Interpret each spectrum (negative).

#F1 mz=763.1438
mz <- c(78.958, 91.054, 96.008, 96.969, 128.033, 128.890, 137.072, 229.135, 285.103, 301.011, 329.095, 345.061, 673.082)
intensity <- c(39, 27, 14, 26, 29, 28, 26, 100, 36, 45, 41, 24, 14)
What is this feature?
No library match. No formula scored well.

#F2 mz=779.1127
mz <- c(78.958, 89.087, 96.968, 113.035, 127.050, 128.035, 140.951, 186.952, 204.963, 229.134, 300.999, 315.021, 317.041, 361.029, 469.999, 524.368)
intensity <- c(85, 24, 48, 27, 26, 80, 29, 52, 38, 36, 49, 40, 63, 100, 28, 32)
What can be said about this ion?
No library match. No formula scored well.

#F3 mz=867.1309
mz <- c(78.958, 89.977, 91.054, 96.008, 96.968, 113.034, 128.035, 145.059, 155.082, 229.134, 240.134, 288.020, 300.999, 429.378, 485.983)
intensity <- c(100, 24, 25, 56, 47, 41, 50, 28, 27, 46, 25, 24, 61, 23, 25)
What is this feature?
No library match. No formula scored well.

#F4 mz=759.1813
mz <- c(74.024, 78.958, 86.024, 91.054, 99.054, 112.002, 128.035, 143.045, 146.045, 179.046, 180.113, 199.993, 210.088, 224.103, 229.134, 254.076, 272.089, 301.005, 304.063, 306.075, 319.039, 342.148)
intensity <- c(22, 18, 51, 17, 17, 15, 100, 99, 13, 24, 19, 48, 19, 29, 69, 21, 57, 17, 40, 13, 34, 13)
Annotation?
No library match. Tentative formulas, best first: C22H40N4O23P- 0.10.

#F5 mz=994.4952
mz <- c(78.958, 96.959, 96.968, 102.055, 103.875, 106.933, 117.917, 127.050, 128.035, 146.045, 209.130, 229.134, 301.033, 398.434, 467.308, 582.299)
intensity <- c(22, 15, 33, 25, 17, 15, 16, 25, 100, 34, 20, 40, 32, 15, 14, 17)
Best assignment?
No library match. No formula scored well.

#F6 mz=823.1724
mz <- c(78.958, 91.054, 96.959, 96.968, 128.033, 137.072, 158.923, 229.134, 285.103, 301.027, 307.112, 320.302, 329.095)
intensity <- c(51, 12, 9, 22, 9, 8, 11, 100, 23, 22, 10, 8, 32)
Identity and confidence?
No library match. No formula scored well.

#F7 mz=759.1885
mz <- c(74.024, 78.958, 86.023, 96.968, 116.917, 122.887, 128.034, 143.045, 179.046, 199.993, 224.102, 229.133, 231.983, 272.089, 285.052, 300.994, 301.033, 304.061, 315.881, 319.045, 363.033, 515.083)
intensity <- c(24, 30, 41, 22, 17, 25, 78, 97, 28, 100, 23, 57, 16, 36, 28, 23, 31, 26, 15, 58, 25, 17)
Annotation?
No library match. Tentative formulas, best first: C26H41N4O18P2- 0.13.

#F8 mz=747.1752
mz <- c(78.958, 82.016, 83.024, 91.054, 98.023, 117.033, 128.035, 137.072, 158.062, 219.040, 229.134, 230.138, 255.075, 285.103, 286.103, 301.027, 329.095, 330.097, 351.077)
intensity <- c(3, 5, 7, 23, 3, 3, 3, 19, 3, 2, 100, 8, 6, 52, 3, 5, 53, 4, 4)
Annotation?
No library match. No formula scored well.

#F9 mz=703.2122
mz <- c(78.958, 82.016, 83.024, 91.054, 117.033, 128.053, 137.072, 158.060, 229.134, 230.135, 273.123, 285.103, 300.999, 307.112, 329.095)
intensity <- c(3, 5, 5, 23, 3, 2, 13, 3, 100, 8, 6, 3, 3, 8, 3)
assignment <- c(NA, NA, "C3H3N2O-", "C7H7-", NA, NA, "C7H9N2O-", NA, "C14H17N2O-", NA, "C15H17N2O3-", NA, NA, NA, NA)
Annotation?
Ion formula probably C32H39N4O10S2-.
Chance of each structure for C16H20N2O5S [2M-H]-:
  Benzylpenicilloic acid, CC1(C)SC(C(NC(=O)Cc2ccccc2)C(=O)O)NC1C(=O)O 0.30
  not listed 0.70

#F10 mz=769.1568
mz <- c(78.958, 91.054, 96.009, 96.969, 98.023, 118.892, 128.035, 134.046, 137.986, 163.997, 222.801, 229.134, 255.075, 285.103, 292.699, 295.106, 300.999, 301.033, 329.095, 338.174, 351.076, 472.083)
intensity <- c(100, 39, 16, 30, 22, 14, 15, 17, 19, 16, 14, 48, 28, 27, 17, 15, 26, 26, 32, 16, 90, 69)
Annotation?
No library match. No formula scored well.

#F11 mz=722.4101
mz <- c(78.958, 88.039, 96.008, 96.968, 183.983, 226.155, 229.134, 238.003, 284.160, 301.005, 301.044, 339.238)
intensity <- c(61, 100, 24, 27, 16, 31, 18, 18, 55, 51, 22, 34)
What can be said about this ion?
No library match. No formula scored well.

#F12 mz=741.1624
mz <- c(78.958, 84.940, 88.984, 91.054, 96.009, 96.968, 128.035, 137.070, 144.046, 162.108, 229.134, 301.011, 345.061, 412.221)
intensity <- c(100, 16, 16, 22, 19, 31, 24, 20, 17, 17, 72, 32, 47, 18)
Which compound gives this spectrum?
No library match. No formula scored well.

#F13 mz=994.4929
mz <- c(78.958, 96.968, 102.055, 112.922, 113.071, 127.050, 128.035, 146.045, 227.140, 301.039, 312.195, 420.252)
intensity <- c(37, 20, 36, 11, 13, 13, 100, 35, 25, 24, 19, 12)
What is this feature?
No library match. No formula scored well.

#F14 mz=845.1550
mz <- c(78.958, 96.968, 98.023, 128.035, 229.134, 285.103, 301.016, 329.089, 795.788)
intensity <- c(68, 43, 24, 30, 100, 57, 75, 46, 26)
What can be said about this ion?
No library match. No formula scored well.

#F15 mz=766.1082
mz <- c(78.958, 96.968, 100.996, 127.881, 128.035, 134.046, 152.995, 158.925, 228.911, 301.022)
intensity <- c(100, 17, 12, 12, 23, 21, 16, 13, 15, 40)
assignment <- c("O3P-", "H2O4P-", NA, NA, "C5H6NO3-", NA, NA, NA, "C3H3O6P2S-", NA)
Identity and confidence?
Likely Coenzyme a, CC(C)(COP(=O)(O)OP(=O)(O)OCC1OC(n2cnc3c(N)ncnc32)C(O)C1OP(=O)(O)O)C(O)C(=O)NCCC(=O)NCCS or a close isomer (C21H36N7O16P3S, [M-H]-). Class: Purine nucleotides.
Chance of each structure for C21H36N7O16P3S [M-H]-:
  Coenzyme a, CC(C)(COP(=O)(O)OP(=O)(O)OCC1OC(n2cnc3c(N)ncnc32)C(O)C1OP(=O)(O)O)C(O)C(=O)NCCC(=O)NCCS 0.28
  CC(C)(COP(=O)(O)OP(=O)(O)OCC1OC(n2cnc3c(N)ncnc32)C(OP(=O)(O)O)C1O)C(O)C(=O)NCCC(=O)NCCS 0.09
  not listed 0.63

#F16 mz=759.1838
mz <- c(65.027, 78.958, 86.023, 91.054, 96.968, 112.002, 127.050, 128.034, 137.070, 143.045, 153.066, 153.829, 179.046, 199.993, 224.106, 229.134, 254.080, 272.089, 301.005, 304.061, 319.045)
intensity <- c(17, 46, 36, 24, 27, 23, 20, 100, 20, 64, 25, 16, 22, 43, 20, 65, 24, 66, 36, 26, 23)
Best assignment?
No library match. No formula scored well.

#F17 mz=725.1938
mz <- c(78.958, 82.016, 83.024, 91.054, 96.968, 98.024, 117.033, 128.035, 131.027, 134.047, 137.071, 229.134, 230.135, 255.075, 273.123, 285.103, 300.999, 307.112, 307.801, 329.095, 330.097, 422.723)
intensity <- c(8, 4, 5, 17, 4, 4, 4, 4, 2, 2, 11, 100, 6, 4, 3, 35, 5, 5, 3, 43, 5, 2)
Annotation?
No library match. No formula scored well.

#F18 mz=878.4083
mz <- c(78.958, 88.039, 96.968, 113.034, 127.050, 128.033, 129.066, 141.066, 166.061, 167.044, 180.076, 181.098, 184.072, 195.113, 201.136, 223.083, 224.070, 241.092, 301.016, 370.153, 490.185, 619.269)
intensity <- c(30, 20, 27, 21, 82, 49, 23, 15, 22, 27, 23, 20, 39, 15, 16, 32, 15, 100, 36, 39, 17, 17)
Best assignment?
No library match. No formula scored well.

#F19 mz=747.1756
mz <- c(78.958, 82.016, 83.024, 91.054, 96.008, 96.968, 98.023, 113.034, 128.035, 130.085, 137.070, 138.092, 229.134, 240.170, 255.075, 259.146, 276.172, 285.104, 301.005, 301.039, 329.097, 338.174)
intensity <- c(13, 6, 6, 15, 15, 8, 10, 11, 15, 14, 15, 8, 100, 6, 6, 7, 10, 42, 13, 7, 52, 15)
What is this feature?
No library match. No formula scored well.

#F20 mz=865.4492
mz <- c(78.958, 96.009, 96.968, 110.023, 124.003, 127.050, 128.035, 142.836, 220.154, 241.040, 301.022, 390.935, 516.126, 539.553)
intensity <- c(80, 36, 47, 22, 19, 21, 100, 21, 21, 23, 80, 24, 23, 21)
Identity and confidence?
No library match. No formula scored well.

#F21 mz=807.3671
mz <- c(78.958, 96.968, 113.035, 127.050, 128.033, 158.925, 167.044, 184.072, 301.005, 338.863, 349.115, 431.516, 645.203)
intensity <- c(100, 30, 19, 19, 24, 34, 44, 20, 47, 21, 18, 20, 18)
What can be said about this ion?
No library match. No formula scored well.

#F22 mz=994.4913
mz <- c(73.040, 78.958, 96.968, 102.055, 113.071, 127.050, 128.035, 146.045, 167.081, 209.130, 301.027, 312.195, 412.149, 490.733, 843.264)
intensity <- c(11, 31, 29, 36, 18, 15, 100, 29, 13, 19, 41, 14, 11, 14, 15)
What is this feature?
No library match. No formula scored well.

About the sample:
Source given for the study: Rattus norvegicus
MS platform: Thermo Q Exactive HF-X Orbitrap
Sample metadata: method: negative ion mode, reversed phase HSS T3; material: Rat H9C2 cell line; chromatography: Reversed phase; ACQUITY UPLC HSS T3 (100 x 2.1mm,1.8um)
Study: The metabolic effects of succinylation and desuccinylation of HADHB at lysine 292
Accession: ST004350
